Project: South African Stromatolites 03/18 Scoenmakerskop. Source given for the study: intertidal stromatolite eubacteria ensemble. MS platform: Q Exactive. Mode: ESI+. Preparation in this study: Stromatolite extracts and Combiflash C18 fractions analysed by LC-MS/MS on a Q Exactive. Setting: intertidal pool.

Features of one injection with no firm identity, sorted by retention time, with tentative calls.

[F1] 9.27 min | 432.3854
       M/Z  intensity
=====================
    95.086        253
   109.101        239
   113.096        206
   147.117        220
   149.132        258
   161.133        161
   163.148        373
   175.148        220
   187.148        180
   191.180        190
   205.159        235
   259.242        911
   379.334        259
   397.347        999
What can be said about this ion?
Ion C28H50NO2+, likely [M+NH4]+ of C28H46O2; structure open.
Fragment ions: 397.347 C28H45O+; 259.242 C19H31+; 205.159 C14H21O+; 191.180 C14H23+; 187.148 C14H19+; 175.148 C13H19+; 163.148 C12H19+; 161.133 C12H17+; 149.132 C11H17+; 147.117 C11H15+; 113.096 C7H13O+; 109.101 C8H13+; 95.086 C7H11+

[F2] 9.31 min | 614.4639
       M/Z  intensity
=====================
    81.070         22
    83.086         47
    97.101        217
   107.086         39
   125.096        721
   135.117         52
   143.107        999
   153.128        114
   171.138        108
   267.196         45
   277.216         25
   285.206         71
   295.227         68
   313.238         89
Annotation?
Candidate ion formulas, none certain: C34H64NO8+, score 0.87. Under C34H64NO8+: assigned ions: 313.238 C18H33O4+, 295.227 C18H31O3+, 285.206 C16H29O4+, 267.196 C16H27O3+, 171.138 C10H19O2+, 153.128 C10H17O+, 143.107 C8H15O2+, 135.117 C10H15+, 125.096 C8H13O+, 97.101 C7H13+, 83.086 C6H11+.

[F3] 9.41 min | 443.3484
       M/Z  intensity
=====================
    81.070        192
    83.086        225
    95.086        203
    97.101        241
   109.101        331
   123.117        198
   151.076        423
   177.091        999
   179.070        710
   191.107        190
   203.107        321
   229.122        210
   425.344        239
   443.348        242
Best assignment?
Low-mass fragments fit 123.117 C9H15+, 109.101 C8H13+, 97.101 C7H13+, 95.086 C7H11+, 83.086 C6H11+, 81.070 C6H9+.

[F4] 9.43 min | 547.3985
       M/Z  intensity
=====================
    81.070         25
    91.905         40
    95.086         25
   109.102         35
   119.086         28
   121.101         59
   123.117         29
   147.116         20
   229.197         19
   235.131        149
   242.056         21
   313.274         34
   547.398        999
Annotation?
Tentative composition C31H56NaO6+.
Fragment ions: 547.398 C31H56NaO6+ precursor; 313.274 C19H37O3+; 235.131 C12H20NaO3+; 123.117 C9H15+; 121.101 C9H13+; 119.086 C9H11+; 109.102 C8H13+; 95.086 C7H11+; 81.070 C6H9+

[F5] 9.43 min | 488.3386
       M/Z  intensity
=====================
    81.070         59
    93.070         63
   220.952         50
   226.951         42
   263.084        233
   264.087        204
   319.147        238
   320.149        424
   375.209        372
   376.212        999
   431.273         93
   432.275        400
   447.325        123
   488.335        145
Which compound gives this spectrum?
Precursor loses C4H8 to 432.275. Low-mass fragments fit 93.070 C7H9+, 81.070 C6H9+.

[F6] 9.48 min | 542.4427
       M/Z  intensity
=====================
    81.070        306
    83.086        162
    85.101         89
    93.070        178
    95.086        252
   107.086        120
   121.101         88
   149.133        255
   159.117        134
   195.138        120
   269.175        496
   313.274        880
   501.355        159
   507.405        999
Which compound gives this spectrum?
Tentative composition C31H60NO6+.
Fragment ions: 507.405 C31H55O5+; 313.274 C19H37O3+; 269.175 C15H25O4+; 195.138 C12H19O2+; 159.117 C12H15+; 149.133 C11H17+; 121.101 C9H13+; 107.086 C8H11+; 95.086 C7H11+; 93.070 C7H9+; 85.101 C6H13+; 83.086 C6H11+; 81.070 C6H9+

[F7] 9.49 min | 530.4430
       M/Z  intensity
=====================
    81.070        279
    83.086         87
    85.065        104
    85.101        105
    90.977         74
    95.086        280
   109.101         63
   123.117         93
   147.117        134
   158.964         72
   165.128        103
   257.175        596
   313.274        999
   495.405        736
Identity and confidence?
Tentative composition C30H60NO6+.
Fragment ions: 495.405 C30H55O5+; 313.274 C19H37O3+; 257.175 C14H25O4+; 165.128 C11H17O+; 147.117 C11H15+; 123.117 C9H15+; 109.101 C8H13+; 95.086 C7H11+; 85.101 C6H13+; 85.065 C5H9O+; 83.086 C6H11+; 81.070 C6H9+

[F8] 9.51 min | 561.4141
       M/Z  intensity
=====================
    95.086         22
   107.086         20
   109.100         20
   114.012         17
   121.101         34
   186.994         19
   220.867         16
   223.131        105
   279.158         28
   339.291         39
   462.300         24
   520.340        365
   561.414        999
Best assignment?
Tentative composition C32H58NaO6+. Another ion of the same compound would help confirm this.

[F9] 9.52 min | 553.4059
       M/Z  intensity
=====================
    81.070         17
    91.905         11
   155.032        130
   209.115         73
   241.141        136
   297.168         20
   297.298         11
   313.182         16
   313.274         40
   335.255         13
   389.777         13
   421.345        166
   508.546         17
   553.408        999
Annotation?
Low-mass fragments fit 81.070 C6H9+. Candidate ion formulas, none certain: C30H58NaO7+, score 0.18.

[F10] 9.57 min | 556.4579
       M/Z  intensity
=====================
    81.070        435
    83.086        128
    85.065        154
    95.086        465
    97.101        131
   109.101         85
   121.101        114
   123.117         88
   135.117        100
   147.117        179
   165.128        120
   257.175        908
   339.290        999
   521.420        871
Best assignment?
Tentative composition C32H62NO6+.
Fragment ions: 521.420 C32H57O5+; 339.290 C21H39O3+; 257.175 C14H25O4+; 165.128 C11H17O+; 147.117 C11H15+; 135.117 C10H15+; 123.117 C9H15+; 121.101 C9H13+; 109.101 C8H13+; 97.101 C7H13+; 95.086 C7H11+; 85.065 C5H9O+; 83.086 C6H11+; 81.070 C6H9+

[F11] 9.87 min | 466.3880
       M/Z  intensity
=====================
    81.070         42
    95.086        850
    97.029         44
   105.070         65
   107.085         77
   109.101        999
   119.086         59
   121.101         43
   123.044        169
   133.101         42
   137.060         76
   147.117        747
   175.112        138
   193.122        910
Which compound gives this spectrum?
Ion C28H52NO4+, likely [M+NH4]+ of C28H48O4; structure open. A better scan would help confirm this.
Fragment ions: 193.122 C12H17O2+; 175.112 C12H15O+; 147.117 C11H15+; 137.060 C8H9O2+; 133.101 C10H13+; 123.044 C7H7O2+; 121.101 C9H13+; 119.086 C9H11+; 109.101 C8H13+; 107.085 C8H11+; 105.070 C8H9+; 97.029 C5H5O2+; 95.086 C7H11+; 81.070 C6H9+

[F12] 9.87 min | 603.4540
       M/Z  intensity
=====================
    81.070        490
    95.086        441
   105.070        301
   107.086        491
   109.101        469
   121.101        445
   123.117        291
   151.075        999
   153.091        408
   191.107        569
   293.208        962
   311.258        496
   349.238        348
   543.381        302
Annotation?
Low-mass fragments fit 123.117 C9H15+, 121.101 C9H13+, 109.101 C8H13+, 107.086 C8H11+, 105.070 C8H9+, 95.086 C7H11+, 81.070 C6H9+.

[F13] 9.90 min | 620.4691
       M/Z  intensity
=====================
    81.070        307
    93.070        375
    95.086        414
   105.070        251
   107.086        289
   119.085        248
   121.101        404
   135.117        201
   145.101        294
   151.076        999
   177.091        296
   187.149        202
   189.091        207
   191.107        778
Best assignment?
Low-mass fragments fit 145.101 C11H13+, 135.117 C10H15+, 121.101 C9H13+, 119.085 C9H11+, 107.086 C8H11+, 105.070 C8H9+, 95.086 C7H11+, 93.070 C7H9+, 81.070 C6H9+. Candidate ion formulas, none certain: C40H62NO4+, score 0.36.

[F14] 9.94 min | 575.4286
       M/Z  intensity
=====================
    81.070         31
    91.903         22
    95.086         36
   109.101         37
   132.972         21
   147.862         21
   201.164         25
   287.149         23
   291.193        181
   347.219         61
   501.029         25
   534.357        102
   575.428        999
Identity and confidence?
Tentative composition C33H60NaO6+.
Fragment ions: 575.428 C33H60NaO6+ precursor; 347.219 C19H32NaO4+; 291.193 C16H28NaO3+; 287.149 C14H23O6+; 201.164 C15H21+; 109.101 C8H13+; 95.086 C7H11+; 81.070 C6H9+

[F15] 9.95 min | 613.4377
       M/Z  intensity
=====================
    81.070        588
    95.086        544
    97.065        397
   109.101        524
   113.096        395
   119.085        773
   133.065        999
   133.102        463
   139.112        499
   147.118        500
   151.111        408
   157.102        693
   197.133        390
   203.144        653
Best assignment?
Low-mass fragments fit 157.102 C12H13+, 147.118 C11H15+, 139.112 C9H15O+, 133.102 C10H13+, 119.085 C9H11+, 113.096 C7H13O+, 109.101 C8H13+, 97.065 C6H9O+, 95.086 C7H11+, 81.070 C6H9+. Candidate ion formulas, none certain: C38H62O4P+, score 0.17.

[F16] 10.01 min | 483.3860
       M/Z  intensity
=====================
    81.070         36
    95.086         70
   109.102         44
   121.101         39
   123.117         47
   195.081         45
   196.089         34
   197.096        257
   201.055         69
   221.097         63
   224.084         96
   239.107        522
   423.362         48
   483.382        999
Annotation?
Low-mass fragments fit 123.117 C9H15+, 121.101 C9H13+, 109.102 C8H13+, 95.086 C7H11+, 81.070 C6H9+.

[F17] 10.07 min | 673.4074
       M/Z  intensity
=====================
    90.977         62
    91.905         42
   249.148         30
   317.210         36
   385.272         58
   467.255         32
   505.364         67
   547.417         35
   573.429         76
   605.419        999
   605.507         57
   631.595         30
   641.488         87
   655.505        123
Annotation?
Candidate ion formulas, none certain: C40H58NaO7+, score 0.26.

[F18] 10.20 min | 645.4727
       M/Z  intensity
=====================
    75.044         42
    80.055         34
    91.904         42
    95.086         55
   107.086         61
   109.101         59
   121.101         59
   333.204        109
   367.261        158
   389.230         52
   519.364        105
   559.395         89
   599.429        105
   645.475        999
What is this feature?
Low-mass fragments fit 121.101 C9H13+, 109.101 C8H13+, 107.086 C8H11+, 95.086 C7H11+, 75.044 C3H7O2+.

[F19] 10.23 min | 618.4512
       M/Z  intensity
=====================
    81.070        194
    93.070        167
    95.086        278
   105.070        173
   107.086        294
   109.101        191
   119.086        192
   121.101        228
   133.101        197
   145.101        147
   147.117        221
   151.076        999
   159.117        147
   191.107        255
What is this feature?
Candidate ion formulas, none certain: C40H60NO4+, score 0.68. Under C40H60NO4+: main product ions: 191.107 C12H15O2+, 159.117 C12H15+, 151.076 C9H11O2+, 147.117 C11H15+, 145.101 C11H13+, 133.101 C10H13+, 121.101 C9H13+, 119.086 C9H11+, 109.101 C8H13+, 107.086 C8H11+, 105.070 C8H9+, 95.086 C7H11+, 93.070 C7H9+, 81.070 C6H9+.

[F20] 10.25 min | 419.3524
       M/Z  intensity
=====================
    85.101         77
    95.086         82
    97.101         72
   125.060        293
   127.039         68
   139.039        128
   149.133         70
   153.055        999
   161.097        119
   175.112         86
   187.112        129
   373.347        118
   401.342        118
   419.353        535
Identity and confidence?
Tentative composition C27H47O3+.
Fragment ions: 419.353 C27H47O3+ precursor; 401.342 C27H45O2+; 373.347 C26H45O+; 187.112 C13H15O+; 175.112 C12H15O+; 161.097 C11H13O+; 153.055 C8H9O3+; 149.133 C11H17+; 139.039 C7H7O3+; 127.039 C6H7O3+; 125.060 C7H9O2+; 97.101 C7H13+; 95.086 C7H11+; 85.101 C6H13+

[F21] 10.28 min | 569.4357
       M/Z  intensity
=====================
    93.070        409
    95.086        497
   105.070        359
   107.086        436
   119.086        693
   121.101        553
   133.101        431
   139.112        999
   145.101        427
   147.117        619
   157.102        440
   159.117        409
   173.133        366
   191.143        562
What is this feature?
Likely Zeaxanthin, CC(C=CC=C(C)C=CC1=C(C)CC(O)CC1(C)C)=CC=CC=C(C)C=CC=C(C)C=CC1=C(C)CC(O)CC1(C)C or a close isomer (C40H56O2, [M+H]+). Class: Prenol lipids.
Ranked candidates for C40H56O2 [M+H]+: Zeaxanthin, CC(C=CC=C(C)C=CC1=C(C)CC(O)CC1(C)C)=CC=CC=C(C)C=CC=C(C)C=CC1=C(C)CC(O)CC1(C)C, p=21%; Isozeaxanthin, CC(C=CC=C(C)C=CC1=C(C)C(O)CCC1(C)C)=CC=CC=C(C)C=CC=C(C)C=CC1=C(C)C(O)CCC1(C)C, p=3%; other, p=76%
Fragment ions: 191.143 C13H19O+; 173.133 C13H17+; 159.117 C12H15+; 157.102 C12H13+; 147.117 C11H15+; 145.101 C11H13+; 139.112 C9H15O+; 133.101 C10H13+; 121.101 C9H13+; 119.086 C9H11+; 107.086 C8H11+; 105.070 C8H9+; 95.086 C7H11+; 93.070 C7H9+

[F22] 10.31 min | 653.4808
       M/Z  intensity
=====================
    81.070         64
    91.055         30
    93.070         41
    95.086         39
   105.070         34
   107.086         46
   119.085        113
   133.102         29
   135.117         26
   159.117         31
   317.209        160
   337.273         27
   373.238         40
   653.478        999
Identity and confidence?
Low-mass fragments fit 159.117 C12H15+, 135.117 C10H15+, 133.102 C10H13+, 119.085 C9H11+, 107.086 C8H11+, 105.070 C8H9+, 95.086 C7H11+, 93.070 C7H9+, 91.055 C7H7+, 81.070 C6H9+.

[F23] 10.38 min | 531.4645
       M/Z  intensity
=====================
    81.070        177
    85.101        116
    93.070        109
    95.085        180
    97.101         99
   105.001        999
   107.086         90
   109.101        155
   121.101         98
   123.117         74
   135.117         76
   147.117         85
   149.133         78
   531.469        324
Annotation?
Low-mass fragments fit 149.133 C11H17+, 147.117 C11H15+, 135.117 C10H15+, 123.117 C9H15+, 121.101 C9H13+, 109.101 C8H13+, 107.086 C8H11+, 97.101 C7H13+, 95.085 C7H11+, 93.070 C7H9+, 85.101 C6H13+, 81.070 C6H9+.

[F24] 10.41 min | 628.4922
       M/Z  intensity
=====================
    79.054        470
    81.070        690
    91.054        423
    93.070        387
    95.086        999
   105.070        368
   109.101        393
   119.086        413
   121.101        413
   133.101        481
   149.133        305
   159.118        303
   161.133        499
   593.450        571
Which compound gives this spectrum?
Low-mass fragments fit 161.133 C12H17+, 159.118 C12H15+, 149.133 C11H17+, 133.101 C10H13+, 121.101 C9H13+, 119.086 C9H11+, 109.101 C8H13+, 105.070 C8H9+, 95.086 C7H11+, 93.070 C7H9+, 91.054 C7H7+, 81.070 C6H9+, 79.054 C6H7+.

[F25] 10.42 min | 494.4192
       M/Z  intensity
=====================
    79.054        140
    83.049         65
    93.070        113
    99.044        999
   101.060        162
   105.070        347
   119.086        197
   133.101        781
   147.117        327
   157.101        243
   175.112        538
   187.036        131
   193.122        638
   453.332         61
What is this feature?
Ion C30H56NO4+, likely [M+NH4]+ of C30H52O4; structure open.
Fragment ions: 193.122 C12H17O2+; 175.112 C12H15O+; 157.101 C12H13+; 147.117 C11H15+; 133.101 C10H13+; 119.086 C9H11+; 105.070 C8H9+; 101.060 C5H9O2+; 99.044 C5H7O2+; 93.070 C7H9+; 83.049 C5H7O+; 79.054 C6H7+

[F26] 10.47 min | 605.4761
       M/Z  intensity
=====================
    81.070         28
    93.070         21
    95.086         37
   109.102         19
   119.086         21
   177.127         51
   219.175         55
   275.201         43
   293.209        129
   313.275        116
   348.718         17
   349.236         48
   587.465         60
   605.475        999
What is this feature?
Precursor loses H2O to 587.465. Candidate ion formulas, none certain: C35H66NaO6+, score 0.65. If right, neutral C35H66O6, [M+Na]+. Under C35H66NaO6+: fragments: 587.465 C35H64NaO5+, 349.236 C19H34NaO4+, 313.275 C19H37O3+, 293.209 C16H30NaO3+, 275.201 C18H27O2+, 219.175 C15H23O+, 177.127 C12H17O+, 119.086 C9H11+, 109.102 C8H13+, 95.086 C7H11+, 93.070 C7H9+, 81.070 C6H9+.

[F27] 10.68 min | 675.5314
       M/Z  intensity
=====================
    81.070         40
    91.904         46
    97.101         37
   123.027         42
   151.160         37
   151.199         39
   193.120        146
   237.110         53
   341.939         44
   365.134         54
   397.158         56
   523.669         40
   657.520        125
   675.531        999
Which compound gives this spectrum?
Precursor loses H2O to 657.520. Low-mass fragments fit 97.101 C7H13+, 81.070 C6H9+.

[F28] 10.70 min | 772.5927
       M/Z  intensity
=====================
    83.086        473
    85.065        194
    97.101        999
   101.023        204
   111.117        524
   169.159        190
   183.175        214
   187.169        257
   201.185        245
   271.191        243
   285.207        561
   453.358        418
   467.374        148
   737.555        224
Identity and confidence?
Precursor loses H2O + NH3 to 737.555. Low-mass fragments fit 111.117 C8H15+, 101.023 C4H5O3+, 97.101 C7H13+, 85.065 C5H9O+, 83.086 C6H11+.

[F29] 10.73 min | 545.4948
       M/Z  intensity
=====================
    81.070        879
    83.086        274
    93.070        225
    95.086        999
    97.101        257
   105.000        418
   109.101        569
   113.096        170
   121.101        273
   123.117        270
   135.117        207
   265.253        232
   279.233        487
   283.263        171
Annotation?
A weak lead: FA 36:3;O2, C36H66O4, [M+H-H2O]+.
Fragment ions: 283.263 C18H35O2+; 279.233 C18H31O2+; 265.253 C18H33O+; 135.117 C10H15+; 123.117 C9H15+; 121.101 C9H13+; 113.096 C7H13O+; 109.101 C8H13+; 97.101 C7H13+; 95.086 C7H11+; 93.070 C7H9+; 83.086 C6H11+; 81.070 C6H9+
